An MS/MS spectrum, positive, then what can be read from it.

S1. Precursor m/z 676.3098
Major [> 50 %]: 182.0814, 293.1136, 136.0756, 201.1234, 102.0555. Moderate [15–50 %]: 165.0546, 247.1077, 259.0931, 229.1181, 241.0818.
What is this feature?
Fragments with one fitting formula: 136.0756 C8H10NO+, 102.0555 C4H8NO2+. Commonly read as 136.0756 (tyrosine immonium), though other structures fit. Observed at 2.5 min.

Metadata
Sample origin: Mus musculus
MS platform: impact
This injection: method: C18 RP-UHPLC, Bruker Maxis Impact, positive mode LC-MS/MS
